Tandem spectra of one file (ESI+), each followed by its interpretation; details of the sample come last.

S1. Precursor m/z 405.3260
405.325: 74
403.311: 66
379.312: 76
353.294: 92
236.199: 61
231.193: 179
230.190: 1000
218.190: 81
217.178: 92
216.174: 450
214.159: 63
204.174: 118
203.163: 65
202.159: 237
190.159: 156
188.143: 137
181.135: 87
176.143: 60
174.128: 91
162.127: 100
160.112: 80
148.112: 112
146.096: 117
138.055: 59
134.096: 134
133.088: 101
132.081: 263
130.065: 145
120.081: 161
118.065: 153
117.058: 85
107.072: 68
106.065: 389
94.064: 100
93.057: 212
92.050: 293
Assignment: Assigned ions: 379.312 C26H39N2+, 353.294 C24H37N2+, 118.065 C8H8N+, 106.065 C7H8N+, 94.064 C6H8N+, 92.050 C6H6N+. Best ion formula, uncertain: C28H41N2+. It comes off at 6.8 min.

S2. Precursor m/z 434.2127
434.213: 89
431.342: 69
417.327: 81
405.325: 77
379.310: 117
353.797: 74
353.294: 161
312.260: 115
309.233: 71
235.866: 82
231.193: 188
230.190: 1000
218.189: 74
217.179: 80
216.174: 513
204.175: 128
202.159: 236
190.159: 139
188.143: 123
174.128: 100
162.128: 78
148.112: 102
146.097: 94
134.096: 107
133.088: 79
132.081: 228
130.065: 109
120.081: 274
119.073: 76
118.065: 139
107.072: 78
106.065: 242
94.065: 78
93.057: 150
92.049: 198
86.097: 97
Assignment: Ranked ion formulas (unconfirmed): C30H28NO2+ (83% of fragment height). Small ions: 118.065 C8H8N+, 106.065 C7H8N+, 92.049 C6H6N+. It comes off at 6.8 min.

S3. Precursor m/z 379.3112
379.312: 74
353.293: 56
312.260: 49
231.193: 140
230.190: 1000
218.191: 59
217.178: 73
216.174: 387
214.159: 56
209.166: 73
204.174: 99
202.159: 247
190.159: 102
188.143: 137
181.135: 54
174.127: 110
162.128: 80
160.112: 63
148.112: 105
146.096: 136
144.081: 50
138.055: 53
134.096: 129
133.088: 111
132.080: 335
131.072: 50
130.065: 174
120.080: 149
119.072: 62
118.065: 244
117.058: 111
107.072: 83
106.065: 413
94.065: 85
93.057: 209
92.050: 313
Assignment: Best ion formula, uncertain: C26H39N2+. This ion alone may not settle the call. It comes off at 6.8 min.

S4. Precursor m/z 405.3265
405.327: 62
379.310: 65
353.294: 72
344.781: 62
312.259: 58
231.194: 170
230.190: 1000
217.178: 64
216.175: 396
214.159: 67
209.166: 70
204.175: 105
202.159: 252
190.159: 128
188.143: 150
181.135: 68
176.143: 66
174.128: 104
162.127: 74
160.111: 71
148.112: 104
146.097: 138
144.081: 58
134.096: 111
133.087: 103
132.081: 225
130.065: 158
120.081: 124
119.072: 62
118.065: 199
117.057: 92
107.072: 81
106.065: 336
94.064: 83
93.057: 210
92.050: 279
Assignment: Best ion formula, uncertain: C28H41N2+. It comes off at 6.8 min.

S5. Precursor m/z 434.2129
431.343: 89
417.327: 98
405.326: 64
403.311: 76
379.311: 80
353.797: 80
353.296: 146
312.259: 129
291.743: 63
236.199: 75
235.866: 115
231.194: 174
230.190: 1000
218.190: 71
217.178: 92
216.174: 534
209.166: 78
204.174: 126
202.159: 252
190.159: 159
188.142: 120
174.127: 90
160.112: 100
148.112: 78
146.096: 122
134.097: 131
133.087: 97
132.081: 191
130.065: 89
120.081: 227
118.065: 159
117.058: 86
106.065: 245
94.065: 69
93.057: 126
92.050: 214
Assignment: Ranked ion formulas (unconfirmed): C30H28NO2+ (79% of fragment height). Small ions: 118.065 C8H8N+, 106.065 C7H8N+, 92.050 C6H6N+. It comes off at 6.9 min.

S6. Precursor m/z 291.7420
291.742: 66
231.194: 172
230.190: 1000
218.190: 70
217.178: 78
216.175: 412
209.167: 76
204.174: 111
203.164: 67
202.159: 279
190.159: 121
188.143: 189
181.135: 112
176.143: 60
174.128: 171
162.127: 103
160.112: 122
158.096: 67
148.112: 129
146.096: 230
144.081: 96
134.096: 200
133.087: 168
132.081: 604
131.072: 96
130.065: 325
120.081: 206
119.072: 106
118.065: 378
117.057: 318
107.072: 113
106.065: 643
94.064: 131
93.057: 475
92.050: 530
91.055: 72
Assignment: Small ions: 91.055 C7H7+. It comes off at 6.9 min.

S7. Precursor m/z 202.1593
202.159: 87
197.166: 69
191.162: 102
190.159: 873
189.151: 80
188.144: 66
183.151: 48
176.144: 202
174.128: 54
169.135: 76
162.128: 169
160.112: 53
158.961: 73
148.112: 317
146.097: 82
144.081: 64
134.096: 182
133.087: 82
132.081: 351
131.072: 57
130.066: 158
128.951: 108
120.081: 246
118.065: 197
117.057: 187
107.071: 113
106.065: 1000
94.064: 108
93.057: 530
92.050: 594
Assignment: Fragment formulas: 106.065 C7H8N+, 92.050 C6H6N+. Ion C14H20N+, likely [M+H]+ of C14H19N; structure open. Class: Pyridines and derivatives. It comes off at 6.9 min.

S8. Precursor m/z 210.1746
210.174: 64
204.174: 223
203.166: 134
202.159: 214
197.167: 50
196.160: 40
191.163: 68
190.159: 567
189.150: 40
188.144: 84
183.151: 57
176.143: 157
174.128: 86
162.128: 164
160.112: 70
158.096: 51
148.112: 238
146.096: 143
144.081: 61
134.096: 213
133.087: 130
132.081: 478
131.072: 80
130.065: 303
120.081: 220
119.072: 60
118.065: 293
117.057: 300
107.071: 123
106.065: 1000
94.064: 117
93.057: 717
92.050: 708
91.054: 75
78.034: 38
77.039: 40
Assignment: Unknown. It comes off at 6.9 min.

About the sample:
Organism: Xestospongia (sponge)
Preparation in this study: Freeze-dried sponge tissue extracted in dichloromethane-methanol 1:1, resuspended in methanol; C18 reversed-phase UPLC, Bruker ImpactII Qq-TOF, positive ESI, data-dependent MS/MS.
This injection: setting: Solomon Islands; method: C18 reversed phase, positive ESI, Bruker ImpactII Qq-TOF; extract: dichloromethane-methanol (1:1); material: frozen sponge tissue
Study: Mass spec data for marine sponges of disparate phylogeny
Tags: Marine sponge, Natural products
